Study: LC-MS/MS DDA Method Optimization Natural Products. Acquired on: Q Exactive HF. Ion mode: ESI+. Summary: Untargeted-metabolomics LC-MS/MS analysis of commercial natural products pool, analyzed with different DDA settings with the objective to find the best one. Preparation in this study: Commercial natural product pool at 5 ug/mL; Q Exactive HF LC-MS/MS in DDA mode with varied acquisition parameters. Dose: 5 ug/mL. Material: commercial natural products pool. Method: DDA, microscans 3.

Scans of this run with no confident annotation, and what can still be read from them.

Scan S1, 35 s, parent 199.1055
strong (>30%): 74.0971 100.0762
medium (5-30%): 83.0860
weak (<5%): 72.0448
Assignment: Best ion formula, uncertain: C7H16N2NaO3+. Likely class: Carboxylic acids and derivatives. Another ion of the same compound would help confirm this. Estimated probability 0.89.
Annotated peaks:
72.0448: C3H6NO+
74.0971: C4H12N+
83.0860: C6H11+
100.0762: C5H10NO+

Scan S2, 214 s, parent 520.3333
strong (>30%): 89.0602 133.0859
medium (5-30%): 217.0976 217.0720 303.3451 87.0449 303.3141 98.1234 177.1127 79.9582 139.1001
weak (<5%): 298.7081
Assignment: [M+NH4]+ of C22H46O12; best candidate, uncertain: undecaethylene glycol, OCCOCCOCCOCCOCCOCCOCCOCCOCCOCCOCCO. Likely class: Organooxygen compounds. Estimated probability 0.55.
Chance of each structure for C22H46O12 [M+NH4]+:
undecaethylene glycol, OCCOCCOCCOCCOCCOCCOCCOCCOCCOCCOCCO (0.55)
something else (0.45)
Annotated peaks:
87.0449: C4H7O2+
89.0602: C4H9O2+
133.0859: C6H13O3+
177.1127: C8H17O4+
217.0720: C9H13O6+

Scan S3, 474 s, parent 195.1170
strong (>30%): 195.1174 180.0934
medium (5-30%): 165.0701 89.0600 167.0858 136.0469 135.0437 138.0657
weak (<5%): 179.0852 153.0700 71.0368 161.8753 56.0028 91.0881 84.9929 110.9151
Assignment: Ion formula C15H15+; adduct and structure open. This scan alone may not settle the call. Estimated probability 0.97.
Annotated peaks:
153.0700: C12H9+
165.0701: C13H9+
167.0858: C13H11+
179.0852: C14H11+
180.0934: C14H12+•
195.1174: precursor

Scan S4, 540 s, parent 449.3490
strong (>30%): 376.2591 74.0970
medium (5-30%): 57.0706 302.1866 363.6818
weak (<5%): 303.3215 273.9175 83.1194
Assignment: Small ions: 74.0970 C4H12N+. Ranked ion formulas (unconfirmed): C25H45N4O3+ (58% of fragment height). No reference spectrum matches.

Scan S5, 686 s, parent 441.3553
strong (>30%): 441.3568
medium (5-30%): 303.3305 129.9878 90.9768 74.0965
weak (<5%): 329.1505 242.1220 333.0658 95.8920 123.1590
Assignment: Ion formula C24H50NaO5+; adduct and structure open. Another ion of the same compound would help confirm this.

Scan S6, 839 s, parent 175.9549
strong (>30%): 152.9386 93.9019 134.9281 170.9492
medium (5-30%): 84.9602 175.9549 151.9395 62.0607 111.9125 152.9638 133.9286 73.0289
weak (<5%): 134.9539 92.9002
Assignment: Likely inorganic or metal-containing ion. Estimated probability 0.80.
